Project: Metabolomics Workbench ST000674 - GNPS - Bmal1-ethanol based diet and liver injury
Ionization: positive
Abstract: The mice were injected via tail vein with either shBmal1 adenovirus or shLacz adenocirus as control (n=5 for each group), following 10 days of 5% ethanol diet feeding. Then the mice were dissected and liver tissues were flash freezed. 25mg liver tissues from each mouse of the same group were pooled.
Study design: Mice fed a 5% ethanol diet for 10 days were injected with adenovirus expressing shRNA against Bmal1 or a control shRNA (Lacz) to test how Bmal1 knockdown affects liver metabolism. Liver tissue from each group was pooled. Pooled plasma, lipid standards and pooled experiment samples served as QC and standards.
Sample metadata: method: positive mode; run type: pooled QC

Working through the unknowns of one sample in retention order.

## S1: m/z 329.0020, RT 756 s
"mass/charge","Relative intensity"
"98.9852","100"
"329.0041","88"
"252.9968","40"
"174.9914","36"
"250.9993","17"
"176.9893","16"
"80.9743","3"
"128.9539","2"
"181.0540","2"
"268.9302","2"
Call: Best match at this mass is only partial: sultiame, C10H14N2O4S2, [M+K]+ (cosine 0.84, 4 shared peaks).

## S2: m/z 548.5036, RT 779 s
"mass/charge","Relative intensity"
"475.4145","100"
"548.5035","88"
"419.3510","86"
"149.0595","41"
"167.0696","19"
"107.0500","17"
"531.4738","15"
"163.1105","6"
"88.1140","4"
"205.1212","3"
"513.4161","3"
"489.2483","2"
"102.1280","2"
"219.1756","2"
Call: Likely Irganox 1076, CCCCCCCCCCCCCCCCCCOC(=O)CCc1cc(C(C)(C)C)c(O)c(C(C)(C)C)c1 or a close isomer (C35H62O3, [M+NH4]+). Estimated probability 0.87.
Peak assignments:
- 548.5035 = C35H66NO3+ precursor
- 475.4145 = C31H55O3+ (C4H11N lost)
- 419.3510 = C27H47O3+
- 167.0696 = C9H11O3+
- 149.0595 = C9H9O2+
- 107.0500 = C7H7O+
Ranked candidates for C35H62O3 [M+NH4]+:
- Irganox 1076, CCCCCCCCCCCCCCCCCCOC(=O)CCc1cc(C(C)(C)C)c(O)c(C(C)(C)C)c1 (0.39)
- octadecyl 3-(2,3-ditert-butyl-4-hydroxyphenyl)propanoate, CCCCCCCCCCCCCCCCCCOC(=O)CCc1ccc(O)c(C(C)(C)C)c1C(C)(C)C (0.03)
- none of these (0.58)

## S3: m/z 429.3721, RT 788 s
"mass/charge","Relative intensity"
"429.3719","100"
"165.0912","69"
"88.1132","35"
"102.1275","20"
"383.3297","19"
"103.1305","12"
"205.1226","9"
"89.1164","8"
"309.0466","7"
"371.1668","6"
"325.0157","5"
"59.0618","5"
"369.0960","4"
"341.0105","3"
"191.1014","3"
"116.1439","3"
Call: Mass differences fit C2H6O to 383.3297. Small ions: 102.1275 C6H16N+.

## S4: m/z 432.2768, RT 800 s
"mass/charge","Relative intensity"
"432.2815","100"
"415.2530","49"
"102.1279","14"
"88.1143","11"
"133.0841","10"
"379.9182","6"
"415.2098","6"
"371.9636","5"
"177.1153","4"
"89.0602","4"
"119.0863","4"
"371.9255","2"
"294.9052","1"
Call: Mass differences fit NH3 to 415.2530. Small ions: 119.0863 C9H11+, 102.1279 C6H16N+, 89.0602 C4H9O2+.

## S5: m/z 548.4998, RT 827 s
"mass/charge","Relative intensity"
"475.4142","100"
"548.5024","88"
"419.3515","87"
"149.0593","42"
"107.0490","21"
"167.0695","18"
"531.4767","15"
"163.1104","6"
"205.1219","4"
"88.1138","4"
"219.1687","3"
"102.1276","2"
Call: Likely Irganox 1076, CCCCCCCCCCCCCCCCCCOC(=O)CCc1cc(C(C)(C)C)c(O)c(C(C)(C)C)c1 or a close isomer (C35H62O3, [M+NH4]+). Class: Fatty Acyls. Estimated probability 0.87.
Peak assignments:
- 548.5024 = C35H66NO3+ precursor
- 531.4767 = C35H63O3+ (NH3 lost)
- 475.4142 = C31H55O3+ (C4H11N lost)
- 419.3515 = C27H47O3+
- 205.1219 = C13H17O2+
- 149.0593 = C9H9O2+
- 107.0490 = C7H7O+
Ranked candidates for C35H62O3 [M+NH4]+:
- Irganox 1076, CCCCCCCCCCCCCCCCCCOC(=O)CCc1cc(C(C)(C)C)c(O)c(C(C)(C)C)c1 (0.39)
- octadecyl 3-(2,3-ditert-butyl-4-hydroxyphenyl)propanoate, CCCCCCCCCCCCCCCCCCOC(=O)CCc1ccc(O)c(C(C)(C)C)c1C(C)(C)C (0.03)
- none of these (0.58)

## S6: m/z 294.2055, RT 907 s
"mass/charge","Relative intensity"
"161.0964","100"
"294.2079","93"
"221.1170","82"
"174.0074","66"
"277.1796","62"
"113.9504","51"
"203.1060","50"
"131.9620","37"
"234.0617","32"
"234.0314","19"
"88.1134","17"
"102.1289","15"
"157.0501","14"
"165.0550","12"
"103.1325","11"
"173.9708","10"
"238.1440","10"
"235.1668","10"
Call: Mass differences fit NH3 to 277.1796.

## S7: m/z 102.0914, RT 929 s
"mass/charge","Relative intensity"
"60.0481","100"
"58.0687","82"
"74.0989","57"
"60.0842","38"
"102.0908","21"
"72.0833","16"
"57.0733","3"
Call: Ion formula probably C5H12NO+.

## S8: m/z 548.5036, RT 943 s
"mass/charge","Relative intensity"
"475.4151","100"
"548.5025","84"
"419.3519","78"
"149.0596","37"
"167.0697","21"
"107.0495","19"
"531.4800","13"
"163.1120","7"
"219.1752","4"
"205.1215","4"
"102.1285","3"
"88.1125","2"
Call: Likely Irganox 1076, CCCCCCCCCCCCCCCCCCOC(=O)CCc1cc(C(C)(C)C)c(O)c(C(C)(C)C)c1 or a close isomer (C35H62O3, [M+NH4]+). Estimated probability 0.87.
Peak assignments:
- 548.5025 = C35H66NO3+ precursor
- 531.4800 = C35H63O3+ (NH3 lost)
- 475.4151 = C31H55O3+ (C4H11N lost)
- 419.3519 = C27H47O3+
- 219.1752 = C15H23O+
- 205.1215 = C13H17O2+
- 167.0697 = C9H11O3+
- 163.1120 = C11H15O+
- 149.0596 = C9H9O2+
- 107.0495 = C7H7O+
Ranked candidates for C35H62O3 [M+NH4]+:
- Irganox 1076, CCCCCCCCCCCCCCCCCCOC(=O)CCc1cc(C(C)(C)C)c(O)c(C(C)(C)C)c1 (0.39)
- octadecyl 3-(2,3-ditert-butyl-4-hydroxyphenyl)propanoate, CCCCCCCCCCCCCCCCCCOC(=O)CCc1ccc(O)c(C(C)(C)C)c1C(C)(C)C (0.03)
- none of these (0.58)

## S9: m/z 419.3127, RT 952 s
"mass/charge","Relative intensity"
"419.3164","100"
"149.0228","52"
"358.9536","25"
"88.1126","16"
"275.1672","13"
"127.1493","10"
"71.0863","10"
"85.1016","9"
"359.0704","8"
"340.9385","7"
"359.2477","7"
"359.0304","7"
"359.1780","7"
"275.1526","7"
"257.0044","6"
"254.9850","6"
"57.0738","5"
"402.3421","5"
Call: The ion is C26H43O4+. A better scan would help confirm this.

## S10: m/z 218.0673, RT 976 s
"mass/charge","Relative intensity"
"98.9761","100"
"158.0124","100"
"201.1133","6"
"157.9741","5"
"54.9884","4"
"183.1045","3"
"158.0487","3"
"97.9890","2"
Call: Probably not a sample metabolite as such: calcium adduct ion, CaC5H17NO4Na+. Estimated probability 0.55.

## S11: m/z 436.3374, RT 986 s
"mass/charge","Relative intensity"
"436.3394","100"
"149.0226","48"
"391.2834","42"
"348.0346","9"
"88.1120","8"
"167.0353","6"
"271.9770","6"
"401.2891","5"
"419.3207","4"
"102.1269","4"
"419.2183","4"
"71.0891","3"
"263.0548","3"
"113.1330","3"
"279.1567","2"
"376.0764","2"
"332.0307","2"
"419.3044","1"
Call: Small ions: 113.1330 C8H17+, 88.1120 C5H14N+.

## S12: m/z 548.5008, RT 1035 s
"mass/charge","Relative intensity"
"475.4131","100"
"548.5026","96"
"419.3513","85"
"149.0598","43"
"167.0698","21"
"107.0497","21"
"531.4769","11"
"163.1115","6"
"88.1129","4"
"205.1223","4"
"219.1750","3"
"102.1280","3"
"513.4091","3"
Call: Likely Irganox 1076, CCCCCCCCCCCCCCCCCCOC(=O)CCc1cc(C(C)(C)C)c(O)c(C(C)(C)C)c1 or a close isomer (C35H62O3, [M+NH4]+). Class: Fatty Acyls. Estimated probability 0.87.
Peak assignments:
- 548.5026 = C35H66NO3+ precursor
- 531.4769 = C35H63O3+ (NH3 lost)
- 475.4131 = C31H55O3+ (C4H11N lost)
- 419.3513 = C27H47O3+
- 167.0698 = C9H11O3+
- 163.1115 = C11H15O+
- 149.0598 = C9H9O2+
- 107.0497 = C7H7O+
Ranked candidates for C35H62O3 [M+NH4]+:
- Irganox 1076, CCCCCCCCCCCCCCCCCCOC(=O)CCc1cc(C(C)(C)C)c(O)c(C(C)(C)C)c1 (0.39)
- octadecyl 3-(2,3-ditert-butyl-4-hydroxyphenyl)propanoate, CCCCCCCCCCCCCCCCCCOC(=O)CCc1ccc(O)c(C(C)(C)C)c1C(C)(C)C (0.03)
- none of these (0.58)

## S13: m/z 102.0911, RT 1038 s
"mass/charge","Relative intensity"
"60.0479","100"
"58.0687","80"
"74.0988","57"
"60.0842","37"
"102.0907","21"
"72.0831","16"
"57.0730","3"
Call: Ion formula probably C5H12NO+.

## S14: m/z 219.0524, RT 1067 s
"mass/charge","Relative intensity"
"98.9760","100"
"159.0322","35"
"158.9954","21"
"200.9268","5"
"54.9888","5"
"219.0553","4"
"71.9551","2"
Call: Likely metal adduct ion. Estimated probability 0.60.

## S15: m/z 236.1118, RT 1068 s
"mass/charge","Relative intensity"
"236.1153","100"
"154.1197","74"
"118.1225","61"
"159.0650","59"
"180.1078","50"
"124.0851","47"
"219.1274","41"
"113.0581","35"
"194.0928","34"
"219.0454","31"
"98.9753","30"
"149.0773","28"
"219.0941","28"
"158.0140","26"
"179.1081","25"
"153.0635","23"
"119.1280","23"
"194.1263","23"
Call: Ion formula probably C9H18NO6+. This spectrum alone may not be enough to confirm it.

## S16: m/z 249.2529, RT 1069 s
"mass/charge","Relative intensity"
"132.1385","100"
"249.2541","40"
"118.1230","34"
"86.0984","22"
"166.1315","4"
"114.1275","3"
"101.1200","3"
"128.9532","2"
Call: Small ions: 132.1385 C7H18NO+, 118.1230 C6H16NO+.

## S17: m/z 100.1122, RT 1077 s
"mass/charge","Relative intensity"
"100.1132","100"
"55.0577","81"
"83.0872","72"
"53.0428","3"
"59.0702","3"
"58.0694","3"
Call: The ion is C6H14N+.

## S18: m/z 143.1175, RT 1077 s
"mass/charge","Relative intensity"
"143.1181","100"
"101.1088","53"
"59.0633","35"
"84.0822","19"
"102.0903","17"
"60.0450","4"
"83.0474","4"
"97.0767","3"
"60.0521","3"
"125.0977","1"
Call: Ion formula probably C7H15N2O+. This ion alone may not settle the call.

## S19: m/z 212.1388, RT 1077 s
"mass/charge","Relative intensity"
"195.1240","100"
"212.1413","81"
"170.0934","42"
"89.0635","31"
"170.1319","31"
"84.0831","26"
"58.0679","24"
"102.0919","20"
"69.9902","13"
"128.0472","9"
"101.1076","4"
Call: Mass differences fit C3H6 to 170.0934. Small ions: 102.0919 C5H12NO+.

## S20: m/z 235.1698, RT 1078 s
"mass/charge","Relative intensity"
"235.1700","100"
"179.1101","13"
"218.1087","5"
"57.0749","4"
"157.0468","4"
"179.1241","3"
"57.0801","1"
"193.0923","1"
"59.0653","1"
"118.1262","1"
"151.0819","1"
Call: The ion is C15H23O2+. A better scan would help confirm this.

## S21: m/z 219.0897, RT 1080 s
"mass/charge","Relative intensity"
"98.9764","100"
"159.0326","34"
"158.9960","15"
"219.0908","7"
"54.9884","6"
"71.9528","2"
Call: Likely metal adduct ion. Estimated probability 0.71.

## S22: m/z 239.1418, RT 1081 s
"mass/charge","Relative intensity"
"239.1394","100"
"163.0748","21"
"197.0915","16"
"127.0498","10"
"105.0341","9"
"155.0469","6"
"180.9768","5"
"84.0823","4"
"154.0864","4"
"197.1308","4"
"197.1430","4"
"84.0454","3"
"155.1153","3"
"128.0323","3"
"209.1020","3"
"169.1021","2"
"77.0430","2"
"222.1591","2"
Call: Mass differences fit C2H2O to 197.1308. Small ions: 169.1021 C13H13+, 84.0454 C4H6NO+. Possible markers: 84.0454 (glutamate or glutamine fragment).

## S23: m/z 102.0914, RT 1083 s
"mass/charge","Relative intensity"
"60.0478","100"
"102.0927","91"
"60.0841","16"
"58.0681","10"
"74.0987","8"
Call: Ion formula probably C5H12NO+.

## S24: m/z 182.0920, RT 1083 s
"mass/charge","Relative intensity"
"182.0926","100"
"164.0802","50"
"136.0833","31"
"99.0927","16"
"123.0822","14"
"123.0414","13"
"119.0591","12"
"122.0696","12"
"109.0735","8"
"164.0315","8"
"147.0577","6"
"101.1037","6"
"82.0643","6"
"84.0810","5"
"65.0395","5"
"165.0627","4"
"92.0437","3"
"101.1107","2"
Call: Ion formula probably C8H12N3O2+. This spectrum alone may not be enough to confirm it.

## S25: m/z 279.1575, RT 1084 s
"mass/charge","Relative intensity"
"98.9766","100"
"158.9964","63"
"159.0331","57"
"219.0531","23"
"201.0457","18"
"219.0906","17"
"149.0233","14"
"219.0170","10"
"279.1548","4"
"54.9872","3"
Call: Probably not a sample metabolite as such: calcium adduct ion, CaC10H27N2O4+. Estimated probability 0.73.
